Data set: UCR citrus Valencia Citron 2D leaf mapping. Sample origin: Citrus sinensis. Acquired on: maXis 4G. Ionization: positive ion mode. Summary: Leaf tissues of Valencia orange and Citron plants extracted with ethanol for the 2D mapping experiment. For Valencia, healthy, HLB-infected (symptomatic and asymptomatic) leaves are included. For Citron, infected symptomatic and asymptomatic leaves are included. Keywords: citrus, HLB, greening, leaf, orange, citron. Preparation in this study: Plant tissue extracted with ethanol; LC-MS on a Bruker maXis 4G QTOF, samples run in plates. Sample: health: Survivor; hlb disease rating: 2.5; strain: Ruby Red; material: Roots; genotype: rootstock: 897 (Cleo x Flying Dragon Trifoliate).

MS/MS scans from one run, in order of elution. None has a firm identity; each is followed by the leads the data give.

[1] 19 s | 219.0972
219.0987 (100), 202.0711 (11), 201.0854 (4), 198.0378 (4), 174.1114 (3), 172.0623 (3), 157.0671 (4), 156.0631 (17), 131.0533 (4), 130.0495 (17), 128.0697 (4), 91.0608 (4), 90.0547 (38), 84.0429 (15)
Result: Precursor loses NH3 to 202.0711, H2O to 201.0854, C5H7NO3 to 90.0547. Low-mass fragments fit 130.0495 C5H8NO3+, 128.0697 C6H10NO2+, 90.0547 C3H8NO2+.

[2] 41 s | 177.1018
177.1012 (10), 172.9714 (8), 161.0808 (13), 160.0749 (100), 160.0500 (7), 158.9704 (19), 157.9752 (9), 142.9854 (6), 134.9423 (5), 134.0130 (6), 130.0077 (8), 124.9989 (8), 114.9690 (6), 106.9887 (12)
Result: C10H13N2O+; most likely C10H12N2O as [M+H]+. No structure assigned. Estimated probability 0.89.
Peaks: 160.0749: C10H10NO+ loss of NH3 | 177.1012: C10H13N2O+ (precursor)

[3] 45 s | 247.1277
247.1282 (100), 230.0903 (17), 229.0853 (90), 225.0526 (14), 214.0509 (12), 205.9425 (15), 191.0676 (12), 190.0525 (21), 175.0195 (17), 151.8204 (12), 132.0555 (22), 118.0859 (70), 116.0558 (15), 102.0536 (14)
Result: The ion is C10H19N2O5+. A better scan would help confirm this.
